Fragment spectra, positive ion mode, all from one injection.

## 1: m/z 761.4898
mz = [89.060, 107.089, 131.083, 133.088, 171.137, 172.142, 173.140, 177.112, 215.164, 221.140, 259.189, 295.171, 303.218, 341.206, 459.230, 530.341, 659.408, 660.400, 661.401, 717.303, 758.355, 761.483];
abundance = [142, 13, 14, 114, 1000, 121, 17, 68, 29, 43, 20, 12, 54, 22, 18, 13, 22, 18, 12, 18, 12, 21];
Ion formula probably C36H73O16+. This scan alone may not settle the call. Confidence 0.79. Elutes at 226 s.
Assigned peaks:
  89.060 = C4H9O2+
  171.137 = C10H19O2+
  177.112 = C8H17O4+
  761.483 = precursor
Chance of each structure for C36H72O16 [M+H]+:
  CCCCC(CC)C(=O)OCCOCCOCCOCCOCCOCCOCCOCCOCCOCCOCCOCCOCCOCCO: 0.11
  CCCCCCCC(=O)OCCOCCOCCOCCOCCOCCOCCOCCOCCOCCOCCOCCOCCOCCO: 0.09
  other: 0.80

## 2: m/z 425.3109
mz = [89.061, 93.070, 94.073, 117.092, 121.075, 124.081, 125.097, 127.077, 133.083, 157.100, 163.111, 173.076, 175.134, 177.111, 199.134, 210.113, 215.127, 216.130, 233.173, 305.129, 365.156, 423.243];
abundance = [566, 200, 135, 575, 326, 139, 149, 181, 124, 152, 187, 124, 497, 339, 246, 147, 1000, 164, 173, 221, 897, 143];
Ion formula probably C21H45O8+. Elutes at 183 s.

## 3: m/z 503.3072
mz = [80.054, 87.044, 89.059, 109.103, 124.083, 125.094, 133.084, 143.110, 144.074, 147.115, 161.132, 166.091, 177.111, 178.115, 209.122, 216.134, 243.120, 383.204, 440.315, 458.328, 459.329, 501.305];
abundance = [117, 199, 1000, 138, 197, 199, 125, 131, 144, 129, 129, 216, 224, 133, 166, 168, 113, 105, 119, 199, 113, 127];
[M+H]+ of C22H46O12, probably undecaethylene glycol, OCCOCCOCCOCCOCCOCCOCCOCCOCCOCCOCCO. Some main peaks are unassigned, so the spectrum may be mixed. Elutes at 186 s.

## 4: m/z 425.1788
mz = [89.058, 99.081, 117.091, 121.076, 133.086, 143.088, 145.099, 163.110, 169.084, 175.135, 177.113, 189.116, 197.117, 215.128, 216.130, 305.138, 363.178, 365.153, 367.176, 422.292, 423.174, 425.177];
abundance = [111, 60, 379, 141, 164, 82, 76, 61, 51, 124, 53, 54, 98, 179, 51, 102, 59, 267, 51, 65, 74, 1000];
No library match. No confident formula. Low-mass fragments fit 133.086 C6H13O3+, 121.076 C7H9N2+, 117.091 C6H13O2+, 99.081 C6H11O+. Elutes at 184 s.

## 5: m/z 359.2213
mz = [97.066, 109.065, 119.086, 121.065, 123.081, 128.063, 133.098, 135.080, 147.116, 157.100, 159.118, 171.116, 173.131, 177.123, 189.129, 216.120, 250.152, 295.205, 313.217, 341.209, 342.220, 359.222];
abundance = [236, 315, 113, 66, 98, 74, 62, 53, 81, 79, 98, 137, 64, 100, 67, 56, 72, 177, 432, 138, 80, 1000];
Likely formula C22H30O4 ([M+H]+, ion C22H31O4+). Class: Steroids and steroid derivatives. This scan alone may not settle the call. Confidence 0.73. Elutes at 193 s.
Assigned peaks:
  109.065 = C7H9O+
  119.086 = C9H11+
  121.065 = C8H9O+
  123.081 = C8H11O+
  128.063 = C10H8+•
  135.080 = C9H11O+
  147.116 = C11H15+
  157.100 = C12H13+
  171.116 = C13H15+
  295.205 = C21H27O+ (CH2O2 + H2O lost)
  313.217 = C21H29O2+ (CH2O2 lost)
  342.220 = C22H30O3+•
  359.222 = precursor
Chance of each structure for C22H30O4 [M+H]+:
  CC1CC2C3CCC4=CC(=O)CCC4(C)C3CCC2(C)C1C(=O)C(=O)O: 0.13
  CC(=O)C1CCC2C3CCC4=CC(=O)CCC4(C)C3C(OC=O)CC12C: 0.13
  CC12CCC(=O)C=C1CCC1C2C=CC2(C)C1CCC2(O)CCC(=O)O: 0.10
  other: 0.64

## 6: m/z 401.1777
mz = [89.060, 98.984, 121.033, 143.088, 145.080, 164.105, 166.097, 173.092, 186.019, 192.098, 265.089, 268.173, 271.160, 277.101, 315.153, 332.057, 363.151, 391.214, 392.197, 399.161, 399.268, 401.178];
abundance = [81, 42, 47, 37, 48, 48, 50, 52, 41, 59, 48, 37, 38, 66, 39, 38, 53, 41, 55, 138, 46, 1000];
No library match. No confident formula. Low-mass fragments fit 173.092 C7H13N2O3+, 166.097 C8H12N3O+, 89.060 C4H9O2+. Elutes at 173 s.

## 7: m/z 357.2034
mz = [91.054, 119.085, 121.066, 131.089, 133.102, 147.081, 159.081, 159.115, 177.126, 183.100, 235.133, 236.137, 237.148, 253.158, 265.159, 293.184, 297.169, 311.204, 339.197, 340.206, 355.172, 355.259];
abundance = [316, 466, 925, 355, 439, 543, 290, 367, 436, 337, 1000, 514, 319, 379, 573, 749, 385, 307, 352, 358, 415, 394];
Ion formula probably C20H30NaO4+. Elutes at 190 s.

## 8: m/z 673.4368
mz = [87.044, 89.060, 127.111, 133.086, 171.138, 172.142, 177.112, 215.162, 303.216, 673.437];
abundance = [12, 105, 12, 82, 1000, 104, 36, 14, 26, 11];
[M+H]+ of C32H64O14; best candidate, uncertain: CCCCCCCC(=O)OCCOCCOCCOCCOCCOCCOCCOCCOCCOCCOCCOCCO. Class: Fatty Acyls. Confidence 0.69. Elutes at 225 s.
Assigned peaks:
  89.060 = C4H9O2+
  133.086 = C6H13O3+
  171.138 = C10H19O2+
  673.437 = precursor
Chance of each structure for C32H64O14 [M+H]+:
  CCCCCCCC(=O)OCCOCCOCCOCCOCCOCCOCCOCCOCCOCCOCCOCCO: 0.69
  CCCCC(CC)C(=O)OCCOCCOCCOCCOCCOCCOCCOCCOCCOCCOCCOCCO: 0.08
  other: 0.23

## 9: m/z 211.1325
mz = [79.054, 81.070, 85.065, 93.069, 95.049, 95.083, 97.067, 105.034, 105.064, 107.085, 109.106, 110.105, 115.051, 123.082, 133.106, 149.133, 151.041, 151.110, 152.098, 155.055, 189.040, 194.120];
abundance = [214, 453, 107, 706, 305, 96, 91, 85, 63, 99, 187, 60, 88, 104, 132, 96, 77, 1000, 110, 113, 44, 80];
Ion formula C12H19O3+; adduct and structure open. This scan alone may not settle the call. Confidence 0.96. Elutes at 188 s.
Assigned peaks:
  79.054 = C6H7+
  81.070 = C6H9+
  85.065 = C5H9O+
  93.069 = C7H9+
  95.049 = C6H7O+
  105.034 = C7H5O+
  107.085 = C8H11+
  149.133 = C11H17+ (CH2O3 lost)

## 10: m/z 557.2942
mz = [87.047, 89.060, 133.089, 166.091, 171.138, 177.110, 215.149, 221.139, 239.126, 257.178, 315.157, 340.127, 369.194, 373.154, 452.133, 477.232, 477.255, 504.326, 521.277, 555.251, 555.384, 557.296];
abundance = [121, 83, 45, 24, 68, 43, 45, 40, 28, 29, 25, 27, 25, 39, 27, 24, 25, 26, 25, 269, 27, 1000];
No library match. No confident formula. Low-mass fragments fit 171.138 C10H19O2+, 89.060 C4H9O2+. Elutes at 211 s.

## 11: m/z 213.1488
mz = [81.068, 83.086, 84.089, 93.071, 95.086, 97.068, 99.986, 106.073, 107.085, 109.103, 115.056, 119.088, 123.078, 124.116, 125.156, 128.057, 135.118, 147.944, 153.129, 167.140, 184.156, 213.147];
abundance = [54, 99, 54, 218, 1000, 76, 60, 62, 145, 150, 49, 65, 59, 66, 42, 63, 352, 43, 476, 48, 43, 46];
Ion formula C12H21O3+; adduct and structure open. This scan alone may not settle the call. Elutes at 193 s.

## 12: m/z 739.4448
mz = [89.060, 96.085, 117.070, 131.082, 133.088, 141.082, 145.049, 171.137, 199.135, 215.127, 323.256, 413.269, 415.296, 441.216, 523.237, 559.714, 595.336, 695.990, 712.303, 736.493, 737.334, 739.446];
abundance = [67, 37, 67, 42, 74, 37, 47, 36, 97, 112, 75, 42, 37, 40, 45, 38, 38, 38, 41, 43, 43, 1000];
Ion formula C34H68NaO15+; adduct and structure open. Another ion of the same compound would help confirm this. Elutes at 227 s.

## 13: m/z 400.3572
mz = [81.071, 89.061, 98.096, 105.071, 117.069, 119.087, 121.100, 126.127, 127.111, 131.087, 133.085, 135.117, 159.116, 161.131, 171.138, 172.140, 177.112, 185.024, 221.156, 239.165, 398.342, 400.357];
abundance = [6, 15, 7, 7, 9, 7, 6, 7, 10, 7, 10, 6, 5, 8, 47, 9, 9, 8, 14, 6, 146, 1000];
Ion formula probably C27H46NO+. Elutes at 226 s.

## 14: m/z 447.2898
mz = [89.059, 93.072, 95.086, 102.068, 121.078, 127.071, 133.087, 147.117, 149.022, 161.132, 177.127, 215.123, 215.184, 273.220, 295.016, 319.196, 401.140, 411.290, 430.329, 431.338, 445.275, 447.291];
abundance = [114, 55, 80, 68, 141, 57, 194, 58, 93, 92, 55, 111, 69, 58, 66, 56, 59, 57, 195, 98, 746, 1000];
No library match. No confident formula. Low-mass fragments fit 161.132 C12H17+, 147.117 C11H15+, 95.086 C7H11+, 89.059 C4H9O2+. Elutes at 185 s.

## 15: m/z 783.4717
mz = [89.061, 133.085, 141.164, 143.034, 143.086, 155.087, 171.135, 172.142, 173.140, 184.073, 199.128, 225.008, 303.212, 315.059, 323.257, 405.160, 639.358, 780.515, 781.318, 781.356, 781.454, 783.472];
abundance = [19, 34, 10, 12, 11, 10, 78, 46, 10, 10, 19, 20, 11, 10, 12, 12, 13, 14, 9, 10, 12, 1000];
Ion formula probably C36H72NaO16+. Elutes at 226 s.

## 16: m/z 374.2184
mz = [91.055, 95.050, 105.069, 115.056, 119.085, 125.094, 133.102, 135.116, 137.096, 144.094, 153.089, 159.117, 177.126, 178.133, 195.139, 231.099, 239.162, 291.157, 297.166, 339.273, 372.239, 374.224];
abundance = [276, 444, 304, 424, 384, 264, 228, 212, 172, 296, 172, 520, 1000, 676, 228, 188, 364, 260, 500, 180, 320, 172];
Ion formula probably C18H32NO7+. Another ion of the same compound would help confirm this. Elutes at 199 s.

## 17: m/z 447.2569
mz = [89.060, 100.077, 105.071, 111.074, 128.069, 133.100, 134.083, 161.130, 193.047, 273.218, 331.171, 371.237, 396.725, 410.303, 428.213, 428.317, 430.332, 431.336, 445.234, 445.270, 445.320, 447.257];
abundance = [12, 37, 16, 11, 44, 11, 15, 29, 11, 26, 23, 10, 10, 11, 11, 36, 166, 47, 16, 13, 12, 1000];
Ion formula probably C20H40NaO9+. Another ion of the same compound would help confirm this. Elutes at 189 s.

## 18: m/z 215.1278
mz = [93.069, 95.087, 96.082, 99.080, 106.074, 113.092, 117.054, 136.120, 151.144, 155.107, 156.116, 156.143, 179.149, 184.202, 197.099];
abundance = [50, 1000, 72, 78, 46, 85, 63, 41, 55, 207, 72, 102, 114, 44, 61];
Ion formula probably C11H19O4+. Elutes at 192 s.

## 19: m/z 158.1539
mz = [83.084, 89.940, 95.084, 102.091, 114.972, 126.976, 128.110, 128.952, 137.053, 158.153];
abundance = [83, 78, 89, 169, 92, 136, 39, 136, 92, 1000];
Likely formula C9H19NO ([M+H]+, ion C9H20NO+). Elutes at 197 s.

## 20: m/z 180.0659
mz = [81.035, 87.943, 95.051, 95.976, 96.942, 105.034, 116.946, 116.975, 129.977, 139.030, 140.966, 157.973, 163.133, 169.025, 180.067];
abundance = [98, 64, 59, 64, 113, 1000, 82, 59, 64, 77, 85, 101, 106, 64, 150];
Ion formula C9H10NO3+; adduct and structure open. Class: Benzene and substituted derivatives. This scan alone may not settle the call. Confidence 0.96. Elutes at 68 s.
Assigned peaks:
  105.034 = C7H5O+ (C2H5NO2 lost)
  180.067 = precursor

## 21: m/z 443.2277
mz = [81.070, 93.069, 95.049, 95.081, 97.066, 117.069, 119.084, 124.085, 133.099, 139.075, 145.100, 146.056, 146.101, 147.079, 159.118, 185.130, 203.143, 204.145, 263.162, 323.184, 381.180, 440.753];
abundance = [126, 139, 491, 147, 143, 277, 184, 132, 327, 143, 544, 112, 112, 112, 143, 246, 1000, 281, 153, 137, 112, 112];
Ion formula probably C22H35O9+. Elutes at 210 s.

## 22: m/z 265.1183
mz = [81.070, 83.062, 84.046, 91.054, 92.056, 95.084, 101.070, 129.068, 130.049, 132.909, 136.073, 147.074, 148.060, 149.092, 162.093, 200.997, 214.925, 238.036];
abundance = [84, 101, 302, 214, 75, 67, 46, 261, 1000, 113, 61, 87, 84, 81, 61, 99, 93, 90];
[M+H]+ of C13H16N2O4; best candidate, uncertain: Phenylacetylglutamine, NC(=O)CCC(NC(=O)Cc1ccccc1)C(=O)O. This spectrum alone may not be enough to confirm it. Confidence 0.58. Elutes at 109 s.
Assigned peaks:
  81.070 = C6H9+
  91.054 = C7H7+
  101.070 = C4H9N2O+
  130.049 = C5H8NO3+
  148.060 = C5H10NO4+
  149.092 = C5H13N2O3+
Chance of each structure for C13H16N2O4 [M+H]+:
  Phenylacetylglutamine, NC(=O)CCC(NC(=O)Cc1ccccc1)C(=O)O: 0.58
  other: 0.42

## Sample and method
Organism or sample type: Homo sapiens
MS platform: maXis
Sample: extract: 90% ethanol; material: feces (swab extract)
Project: AMG 500 09202016
Tags: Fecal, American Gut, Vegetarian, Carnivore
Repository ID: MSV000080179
